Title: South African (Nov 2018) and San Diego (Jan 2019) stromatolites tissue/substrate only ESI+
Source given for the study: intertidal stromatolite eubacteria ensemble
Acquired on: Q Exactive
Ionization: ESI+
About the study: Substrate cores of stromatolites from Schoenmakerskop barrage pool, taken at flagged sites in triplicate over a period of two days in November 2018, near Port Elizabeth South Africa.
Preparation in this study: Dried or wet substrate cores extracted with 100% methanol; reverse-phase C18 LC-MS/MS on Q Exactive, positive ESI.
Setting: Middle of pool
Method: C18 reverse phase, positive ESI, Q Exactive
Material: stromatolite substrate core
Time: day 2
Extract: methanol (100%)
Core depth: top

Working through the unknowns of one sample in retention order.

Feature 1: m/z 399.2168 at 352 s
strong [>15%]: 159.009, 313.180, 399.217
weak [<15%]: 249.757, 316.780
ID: Ion formula probably C19H36NaO5S+. A better scan would help confirm this.
Peak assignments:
  399.217: precursor
  313.180: C15H30NaO3S+

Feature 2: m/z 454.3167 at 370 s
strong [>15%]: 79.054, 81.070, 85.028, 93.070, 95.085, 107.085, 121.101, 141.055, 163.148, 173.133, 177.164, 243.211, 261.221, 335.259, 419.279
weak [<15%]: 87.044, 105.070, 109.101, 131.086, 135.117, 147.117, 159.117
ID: Ion formula probably C25H44NO6+.
Peak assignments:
  419.279: C25H39O5+
  335.259: C21H35O3+
  261.221: C18H29O+
  243.211: C18H27+
  177.164: C13H21+
  173.133: C13H17+
  163.148: C12H19+
  159.117: C12H15+
  147.117: C11H15+
  141.055: C7H9O3+
  135.117: C10H15+
  131.086: C10H11+
  121.101: C9H13+
  109.101: C8H13+
  107.085: C8H11+
  105.070: C8H9+
  95.085: C7H11+
  93.070: C7H9+
  87.044: C4H7O2+
  85.028: C4H5O2+
  81.070: C6H9+
  79.054: C6H7+

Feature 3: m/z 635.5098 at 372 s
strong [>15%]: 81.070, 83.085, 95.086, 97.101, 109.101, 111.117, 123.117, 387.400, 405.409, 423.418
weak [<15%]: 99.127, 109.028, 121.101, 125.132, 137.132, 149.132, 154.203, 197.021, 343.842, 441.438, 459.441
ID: Ion formula probably C35H71O9+.
Peak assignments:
  459.441: C28H59O4+
  423.418: C28H55O2+
  149.132: C11H17+
  137.132: C10H17+
  125.132: C9H17+
  123.117: C9H15+
  121.101: C9H13+
  111.117: C8H15+
  109.101: C8H13+
  109.028: C6H5O2+
  97.101: C7H13+
  95.086: C7H11+
  83.085: C6H11+
  81.070: C6H9+

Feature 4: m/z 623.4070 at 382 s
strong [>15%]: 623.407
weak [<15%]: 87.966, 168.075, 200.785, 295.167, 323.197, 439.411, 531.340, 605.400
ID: The ion is C40H56NaO4+. A better scan would help confirm this.

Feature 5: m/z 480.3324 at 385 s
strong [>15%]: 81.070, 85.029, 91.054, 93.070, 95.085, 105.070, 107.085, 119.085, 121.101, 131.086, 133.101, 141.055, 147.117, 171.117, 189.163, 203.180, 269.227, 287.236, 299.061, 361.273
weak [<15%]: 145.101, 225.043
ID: Likely formula C27H42O6 ([M+NH4]+, ion C27H46NO6+).
Peak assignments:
  361.273: C23H37O3+
  287.236: C20H31O+
  269.227: C20H29+
  203.180: C15H23+
  189.163: C14H21+
  171.117: C13H15+
  147.117: C11H15+
  145.101: C11H13+
  141.055: C7H9O3+
  133.101: C10H13+
  131.086: C10H11+
  121.101: C9H13+
  119.085: C9H11+
  107.085: C8H11+
  105.070: C8H9+
  95.085: C7H11+
  93.070: C7H9+
  91.054: C7H7+
  85.029: C4H5O2+
  81.070: C6H9+
Ranked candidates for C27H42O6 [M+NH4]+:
  C=C(COCC(O)COC(=O)CCCC=CCC=CCC=CCC=CCCCCC)C(=O)O (21%)
  other (79%)

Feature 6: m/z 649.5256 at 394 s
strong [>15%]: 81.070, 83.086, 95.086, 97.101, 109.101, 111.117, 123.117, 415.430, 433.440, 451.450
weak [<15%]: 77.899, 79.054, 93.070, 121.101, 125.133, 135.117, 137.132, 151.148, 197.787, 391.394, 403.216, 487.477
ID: The ion is C36H73O9+. Likely class: Fatty Acyls.
Peak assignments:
  451.450: C30H59O2+
  151.148: C11H19+
  137.132: C10H17+
  135.117: C10H15+
  125.133: C9H17+
  123.117: C9H15+
  121.101: C9H13+
  111.117: C8H15+
  109.101: C8H13+
  97.101: C7H13+
  95.086: C7H11+
  93.070: C7H9+
  83.086: C6H11+
  81.070: C6H9+
  79.054: C6H7+

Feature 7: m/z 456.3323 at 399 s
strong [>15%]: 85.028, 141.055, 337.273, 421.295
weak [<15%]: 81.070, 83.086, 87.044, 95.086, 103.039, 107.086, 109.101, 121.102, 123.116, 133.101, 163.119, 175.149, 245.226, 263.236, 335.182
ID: Ion formula probably C25H46NO6+.
Peak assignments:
  421.295: C25H41O5+
  337.273: C21H37O3+
  263.236: C18H31O+
  245.226: C18H29+
  141.055: C7H9O3+
  133.101: C10H13+
  109.101: C8H13+
  103.039: C4H7O3+
  95.086: C7H11+
  87.044: C4H7O2+
  85.028: C4H5O2+
  81.070: C6H9+

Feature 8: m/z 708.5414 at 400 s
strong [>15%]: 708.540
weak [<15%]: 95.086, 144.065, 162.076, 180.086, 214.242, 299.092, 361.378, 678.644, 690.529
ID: Likely Bacteriohopanetetrol carbapseudopentose ether, CC(CCC(O)C(O)C(O)COC1C(N)C(O)C(O)C1(O)CO)C1CCC2(C)C1CCC1(C)C2CCC2C3(C)CCCC(C)(C)C3CCC21C (C41H73NO8, [M+H]+). Likely class: Prenol lipids.
Peak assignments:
  708.540: precursor
  690.529: C41H72NO7+
  299.092: C17H15O5+
  180.086: C6H14NO5+ (piece *OC1C(N)C(O)C(O)C1(O)CO)
  162.076: C6H12NO4+ (piece *C1C(N)C(O)C(O)C1(O)CO)
  144.065: C6H10NO3+
  95.086: C7H11+
Ranked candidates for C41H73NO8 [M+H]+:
  Bacteriohopanetetrol carbapseudopentose ether, CC(CCC(O)C(O)C(O)COC1C(N)C(O)C(O)C1(O)CO)C1CCC2(C)C1CCC1(C)C2CCC2C3(C)CCCC(C)(C)C3CCC21C (84%)
  Bacteriohopanetetrol glucosamine, CC(CCC(O)C(O)C(O)COC1OC(CO)C(O)C(O)C1N)C1CCC2(C)C1CCC1(C)C2CCC2C3(C)CCCC(C)(C)C3CCC21C (5%)
  other (11%)

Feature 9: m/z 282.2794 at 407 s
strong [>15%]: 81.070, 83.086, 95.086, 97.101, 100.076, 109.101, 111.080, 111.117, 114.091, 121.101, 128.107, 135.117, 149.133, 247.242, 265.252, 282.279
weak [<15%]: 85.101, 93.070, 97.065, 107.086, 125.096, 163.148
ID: A weak lead: FA 18:1 amide, C18H35NO, [M+H]+.
Peak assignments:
  282.279: precursor
  265.252: C18H33O+
  247.242: C18H31+
  149.133: C11H17+
  135.117: C10H15+
  128.107: C7H14NO+
  125.096: C8H13O+
  121.101: C9H13+
  114.091: C6H12NO+
  111.117: C8H15+
  111.080: C7H11O+
  109.101: C8H13+
  107.086: C8H11+
  100.076: C5H10NO+
  97.101: C7H13+
  97.065: C6H9O+
  95.086: C7H11+
  93.070: C7H9+
  85.101: C6H13+
  83.086: C6H11+
  81.070: C6H9+

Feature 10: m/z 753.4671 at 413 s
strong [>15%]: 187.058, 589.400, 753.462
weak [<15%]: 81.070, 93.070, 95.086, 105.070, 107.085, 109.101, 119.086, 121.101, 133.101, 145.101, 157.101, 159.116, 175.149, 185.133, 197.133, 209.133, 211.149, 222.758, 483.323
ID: Likely formula C46H66O7 ([M+Na]+, ion C46H66NaO7+). Likely class: Prenol lipids.
Peak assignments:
  753.462: precursor
  589.400: C40H54NaO2+
  187.058: C6H12NaO5+
  159.116: C12H15+
  157.101: C12H13+
  145.101: C11H13+
  133.101: C10H13+
  121.101: C9H13+
  119.086: C9H11+
  93.070: C7H9+
Ranked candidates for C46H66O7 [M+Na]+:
  Myxoxanthophyll, CC(C=CC=C(C)C=CC=C(C)C=CC(OC1OC(C)C(O)C(O)C1O)C(C)(C)O)=CC=CC=C(C)C=CC=C(C)C=CC1=C(C)CC(O)CC1(C)C (16%)
  other (84%)

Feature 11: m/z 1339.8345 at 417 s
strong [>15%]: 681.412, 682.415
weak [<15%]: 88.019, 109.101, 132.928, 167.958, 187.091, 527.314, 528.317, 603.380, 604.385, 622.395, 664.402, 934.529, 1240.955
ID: The ion is C84H116NaO12+. Some main peaks are unassigned, so the spectrum may be mixed.

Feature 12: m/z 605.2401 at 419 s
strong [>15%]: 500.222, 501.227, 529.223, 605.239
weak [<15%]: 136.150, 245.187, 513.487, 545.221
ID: Likely formula C35H32N4O6 ([M+H]+, ion C35H33N4O6+). Likely class: Tetrapyrroles and derivatives.
Peak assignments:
  605.239: precursor
  529.223: C33H29N4O3+
  500.222: C34H30NO3+
Ranked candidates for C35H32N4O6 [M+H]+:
  C=Cc1c(C)c2[nH]c1=CC1=NC(=CC3=C(C)C4=C(O)C(O)(C(=O)OC)C(=C5N=C(C=2)C(C)=C5C=CC(=O)O)C4=N3)C(CC)=C1C (30%)
  other (70%)

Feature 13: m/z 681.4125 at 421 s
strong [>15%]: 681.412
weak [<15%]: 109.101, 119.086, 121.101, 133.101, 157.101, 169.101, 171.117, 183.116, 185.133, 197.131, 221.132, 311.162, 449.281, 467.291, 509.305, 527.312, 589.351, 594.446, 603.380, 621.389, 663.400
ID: [M+Na]+ of C42H58O6; best candidate, uncertain: Fucoxanthin, CC(=O)OC1CC(C)(C)C(=C=CC(C)=CC=CC(C)=CC=CC=C(C)C=CC=C(C)C(=O)CC23OC2(C)CC(O)CC3(C)C)C(C)(O)C1. Likely class: Prenol lipids.
Peak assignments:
  681.412: precursor
  663.400: C42H56NaO5+
  621.389: C40H54NaO4+
  603.380: C40H52NaO3+
  527.312: C33H44NaO4+
  467.291: C31H40NaO2+
  449.281: C31H38NaO+
  311.162: C18H24NaO3+
  221.132: C17H17+
  197.131: C15H17+
  185.133: C14H17+
  183.116: C14H15+
  171.117: C13H15+
  169.101: C13H13+
  157.101: C12H13+
  133.101: C10H13+
  121.101: C9H13+
  119.086: C9H11+
  109.101: C8H13+
Ranked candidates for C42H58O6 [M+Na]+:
  Fucoxanthin, CC(=O)OC1CC(C)(C)C(=C=CC(C)=CC=CC(C)=CC=CC=C(C)C=CC=C(C)C(=O)CC23OC2(C)CC(O)CC3(C)C)C(C)(O)C1 (66%)
  other (34%)

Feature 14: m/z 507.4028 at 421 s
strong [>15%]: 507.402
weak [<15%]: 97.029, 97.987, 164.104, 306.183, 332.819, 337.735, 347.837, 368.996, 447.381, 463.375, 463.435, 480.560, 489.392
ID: Ion formula probably C29H56NaO5+.
Peak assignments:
  507.402: precursor
  489.392: C29H54NaO4+
  463.375: C27H52NaO4+
  447.381: C27H52NaO3+
  97.029: C5H5O2+

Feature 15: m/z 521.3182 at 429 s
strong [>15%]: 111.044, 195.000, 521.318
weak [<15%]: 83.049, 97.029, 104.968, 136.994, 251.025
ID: By mass alone: 111.044 C6H7O2+, 83.049 C5H7O+. Formula: undetermined. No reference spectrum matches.

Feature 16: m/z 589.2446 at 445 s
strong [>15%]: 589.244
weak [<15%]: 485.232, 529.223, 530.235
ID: Ion formula probably C35H33N4O5+.

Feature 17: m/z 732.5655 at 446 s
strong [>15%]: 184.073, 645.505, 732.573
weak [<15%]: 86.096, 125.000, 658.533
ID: By mass alone: 86.096 C5H12N+. Ranked ion formulas (unconfirmed): C39H79N3O7P+, score 0.09. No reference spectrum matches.

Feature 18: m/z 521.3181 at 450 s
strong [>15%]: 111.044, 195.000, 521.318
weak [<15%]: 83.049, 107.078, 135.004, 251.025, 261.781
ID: By mass alone: 111.044 C6H7O2+, 83.049 C5H7O+. Formula: undetermined. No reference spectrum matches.

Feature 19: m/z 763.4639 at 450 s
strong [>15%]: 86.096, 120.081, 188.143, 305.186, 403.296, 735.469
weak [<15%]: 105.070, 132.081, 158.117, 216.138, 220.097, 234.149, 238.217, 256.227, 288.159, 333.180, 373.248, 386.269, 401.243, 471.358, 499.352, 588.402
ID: Likely formula C43H62N4O8 ([M+H]+, ion C43H63N4O8+). Likely class: Peptidomimetics.
Peak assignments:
  735.469: C42H63N4O7+
  499.352: C30H47N2O4+
  471.358: C29H47N2O3+
  403.296: C24H39N2O3+
  401.243: C23H33N2O4+
  386.269: C24H36NO3+
  373.248: C22H33N2O3+
  333.180: C18H25N2O4+
  305.186: C17H25N2O3+
  288.159: C17H22NO3+
  256.227: C15H30NO2+
  234.149: C14H20NO2+
  220.097: C12H14NO3+
  216.138: C14H18NO+
  188.143: C13H18N+
  120.081: C8H10N+
  105.070: C8H9+
  86.096: C5H12N+

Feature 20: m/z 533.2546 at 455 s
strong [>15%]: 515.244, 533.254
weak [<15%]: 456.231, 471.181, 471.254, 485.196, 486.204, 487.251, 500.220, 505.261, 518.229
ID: Likely formula C33H32N4O3 ([M+H]+, ion C33H33N4O3+). Likely class: Tetrapyrroles and derivatives.
Peak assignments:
  533.254: precursor
  515.244: C33H31N4O2+
  505.261: C32H33N4O2+
  500.220: C32H28N4O2+•
  487.251: C32H31N4O+

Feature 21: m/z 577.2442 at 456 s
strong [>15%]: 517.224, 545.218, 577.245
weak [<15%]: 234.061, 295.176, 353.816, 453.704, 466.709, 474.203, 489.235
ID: Precursor loses CH4O to 545.218, C2H4O2 to 517.224. Ranked ion formulas (unconfirmed): C21H41N2O16+, score 0.15. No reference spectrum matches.

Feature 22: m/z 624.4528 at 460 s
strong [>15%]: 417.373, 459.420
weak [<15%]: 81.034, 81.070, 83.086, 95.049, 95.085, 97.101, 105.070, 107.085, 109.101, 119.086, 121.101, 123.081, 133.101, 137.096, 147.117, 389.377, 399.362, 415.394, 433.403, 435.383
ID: By mass alone: 121.101 C9H13+, 119.086 C9H11+, 109.101 C8H13+, 95.085 C7H11+, 81.070 C6H9+, 81.034 C5H5O+. Formula: undetermined. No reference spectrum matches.
